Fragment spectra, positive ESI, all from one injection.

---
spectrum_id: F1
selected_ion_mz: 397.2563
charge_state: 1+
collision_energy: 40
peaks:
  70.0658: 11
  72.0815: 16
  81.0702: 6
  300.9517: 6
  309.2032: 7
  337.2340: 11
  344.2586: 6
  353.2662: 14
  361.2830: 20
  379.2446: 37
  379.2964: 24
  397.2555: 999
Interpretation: Fragments with one fitting formula: 81.0702 C6H9+, 72.0815 C4H10N+, 70.0658 C4H8N+. Possible markers: 70.0658 (proline immonium). No confident formula. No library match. Observed at 6.2 min.

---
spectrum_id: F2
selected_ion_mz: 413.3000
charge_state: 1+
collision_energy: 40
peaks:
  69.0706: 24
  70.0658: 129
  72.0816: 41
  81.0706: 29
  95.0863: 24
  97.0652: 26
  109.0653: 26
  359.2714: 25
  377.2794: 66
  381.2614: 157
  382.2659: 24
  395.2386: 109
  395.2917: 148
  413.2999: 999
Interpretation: Likely formula C22H40N2O5 ([M+H]+, ion C22H41N2O5+). A better scan would help confirm this. The spectrum may be mixed. Observed at 6.2 min.
Annotated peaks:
  m/z 413.2999 C22H41N2O5+ (precursor)
  m/z 395.2917 C22H39N2O4+ (H2O lost)
  m/z 359.2714 C22H35N2O2+ (3 H2O lost)
  m/z 109.0653 C7H9O+
  m/z 97.0652 C6H9O+
  m/z 95.0863 C7H11+
  m/z 81.0706 C6H9+
  m/z 72.0816 C4H10N+
  m/z 70.0658 C4H8N+
  m/z 69.0706 C5H9+

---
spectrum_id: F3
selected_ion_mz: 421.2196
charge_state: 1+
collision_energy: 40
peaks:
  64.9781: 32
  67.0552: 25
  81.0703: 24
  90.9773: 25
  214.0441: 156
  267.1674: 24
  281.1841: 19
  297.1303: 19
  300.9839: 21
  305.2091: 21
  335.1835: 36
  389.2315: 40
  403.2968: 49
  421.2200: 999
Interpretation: Tentative composition C21H34NaO7+. This ion alone may not settle the call. The spectrum may be mixed. Observed at 6.2 min.

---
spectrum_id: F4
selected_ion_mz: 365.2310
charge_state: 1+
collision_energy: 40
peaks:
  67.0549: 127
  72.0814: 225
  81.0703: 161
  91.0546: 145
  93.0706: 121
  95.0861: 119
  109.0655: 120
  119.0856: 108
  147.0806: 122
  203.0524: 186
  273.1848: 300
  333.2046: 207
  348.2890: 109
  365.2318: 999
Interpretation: Fragments with one fitting formula: 119.0856 C9H11+, 109.0655 C7H9O+, 95.0861 C7H11+, 93.0706 C7H9+, 91.0546 C7H7+, 81.0703 C6H9+, 72.0814 C4H10N+, 67.0549 C5H7+. Possible markers: 91.0546 (benzyl or tropylium). No confident formula. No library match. The spectrum may be mixed. Observed at 6.2 min.

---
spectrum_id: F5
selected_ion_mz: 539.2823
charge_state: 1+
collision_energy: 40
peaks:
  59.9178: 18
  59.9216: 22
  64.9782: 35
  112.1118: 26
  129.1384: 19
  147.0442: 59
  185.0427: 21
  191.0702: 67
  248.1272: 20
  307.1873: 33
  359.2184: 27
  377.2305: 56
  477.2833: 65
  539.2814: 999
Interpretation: Likely formula C26H44O10 ([M+Na]+, ion C26H44NaO10+). Observed at 6.2 min.
Annotated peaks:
  m/z 539.2814 C26H44NaO10+ (precursor)
  m/z 477.2833 C25H42NaO7+ (CH2O3 lost)
  m/z 377.2305 C20H34NaO5+
  m/z 191.0702 C11H11O3+
  m/z 185.0427 C6H10NaO5+
  m/z 147.0442 C9H7O2+

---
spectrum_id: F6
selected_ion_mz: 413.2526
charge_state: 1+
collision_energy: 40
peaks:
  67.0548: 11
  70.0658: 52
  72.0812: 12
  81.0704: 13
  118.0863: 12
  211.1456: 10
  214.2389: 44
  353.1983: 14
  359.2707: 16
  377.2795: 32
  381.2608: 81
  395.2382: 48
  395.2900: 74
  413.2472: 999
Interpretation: Fragments with one fitting formula: 118.0863 C5H12NO2+, 81.0704 C6H9+, 72.0812 C4H10N+, 70.0658 C4H8N+, 67.0548 C5H7+. Possible markers: 70.0658 (proline immonium). No confident formula. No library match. The spectrum may be mixed. Observed at 6.2 min.

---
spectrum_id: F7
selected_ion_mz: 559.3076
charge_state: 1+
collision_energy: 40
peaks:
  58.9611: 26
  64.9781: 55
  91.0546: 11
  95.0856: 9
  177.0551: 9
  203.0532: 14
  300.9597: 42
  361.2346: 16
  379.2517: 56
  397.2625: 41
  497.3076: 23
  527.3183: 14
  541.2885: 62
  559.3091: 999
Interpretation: Fragments with one fitting formula: 95.0856 C7H11+, 91.0546 C7H7+. Possible markers: 91.0546 (benzyl or tropylium). No confident formula. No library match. Observed at 6.2 min.

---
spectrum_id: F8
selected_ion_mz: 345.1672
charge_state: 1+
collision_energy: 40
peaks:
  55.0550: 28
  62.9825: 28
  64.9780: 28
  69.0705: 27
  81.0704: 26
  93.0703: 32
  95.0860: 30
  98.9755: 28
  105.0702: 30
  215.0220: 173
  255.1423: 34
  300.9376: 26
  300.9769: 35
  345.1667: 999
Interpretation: Tentative composition C18H26NaO5+. Observed at 6.2 min.

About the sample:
Species: Triticum aestivum
Mass spectrometer: Thermo Q Exactive HF-X Orbitrap
Extract: 80% methanol
Material: grain
Strain: Zhoumai 22
Method: positive polarity, C18
Sample: sample source: wheat grains; cultivar: ZM22
Data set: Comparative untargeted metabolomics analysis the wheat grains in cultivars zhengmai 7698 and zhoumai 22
